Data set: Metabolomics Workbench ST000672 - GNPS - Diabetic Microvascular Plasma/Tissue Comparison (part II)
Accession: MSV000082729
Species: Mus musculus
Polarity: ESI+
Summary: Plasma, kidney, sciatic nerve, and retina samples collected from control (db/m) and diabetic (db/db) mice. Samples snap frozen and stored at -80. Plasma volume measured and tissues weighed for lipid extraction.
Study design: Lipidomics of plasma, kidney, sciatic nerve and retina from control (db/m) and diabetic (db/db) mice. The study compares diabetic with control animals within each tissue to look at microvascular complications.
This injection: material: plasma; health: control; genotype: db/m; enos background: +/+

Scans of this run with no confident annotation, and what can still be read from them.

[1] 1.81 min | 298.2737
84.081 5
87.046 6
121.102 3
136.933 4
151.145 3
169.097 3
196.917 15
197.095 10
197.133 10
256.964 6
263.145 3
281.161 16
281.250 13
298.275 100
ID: Ion C18H36NO2+, likely [M+H]+ of C18H35NO2; structure open.

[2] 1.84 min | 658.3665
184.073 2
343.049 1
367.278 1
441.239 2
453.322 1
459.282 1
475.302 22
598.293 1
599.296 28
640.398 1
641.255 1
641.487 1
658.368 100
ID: Ion formula probably C31H58NNaO10P+.
Annotated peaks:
599.296 C28H49NaO10P+ (loss of C3H9N)
658.368 C31H58NNaO10P+ (precursor)

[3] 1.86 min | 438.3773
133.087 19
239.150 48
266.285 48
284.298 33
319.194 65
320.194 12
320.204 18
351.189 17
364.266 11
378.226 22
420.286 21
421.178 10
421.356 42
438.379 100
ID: Ion formula probably C23H52NO6+. The call may need more than this one scan.

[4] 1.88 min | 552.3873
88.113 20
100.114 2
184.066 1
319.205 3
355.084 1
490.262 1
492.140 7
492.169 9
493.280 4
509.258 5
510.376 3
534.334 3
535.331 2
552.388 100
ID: Losses from the precursor: C2H2O to 510.376. Fragments with one fitting formula: 88.113 C5H14N+. No confident formula. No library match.

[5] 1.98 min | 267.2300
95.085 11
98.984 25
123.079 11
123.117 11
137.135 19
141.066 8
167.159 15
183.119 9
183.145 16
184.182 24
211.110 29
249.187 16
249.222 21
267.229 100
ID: Fragments with one fitting formula: 123.117 C9H15+. No confident formula. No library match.

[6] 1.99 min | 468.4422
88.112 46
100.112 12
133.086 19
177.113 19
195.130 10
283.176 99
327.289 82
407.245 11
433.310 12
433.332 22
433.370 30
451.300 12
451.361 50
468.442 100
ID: Fragments with one fitting formula: 100.112 C6H14N+, 88.112 C5H14N+. No confident formula. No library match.

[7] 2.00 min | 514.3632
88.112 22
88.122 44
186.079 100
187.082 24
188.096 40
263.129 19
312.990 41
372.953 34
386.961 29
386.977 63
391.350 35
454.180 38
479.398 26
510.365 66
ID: Fragments with one fitting formula: 88.112 C5H14N+. No confident formula. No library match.

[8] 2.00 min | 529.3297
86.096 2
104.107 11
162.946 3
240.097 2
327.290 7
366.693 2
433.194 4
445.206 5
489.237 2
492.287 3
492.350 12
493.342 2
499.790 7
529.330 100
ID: Fragments with one fitting formula: 104.107 C5H14NO+, 86.096 C5H12N+. No confident formula. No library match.
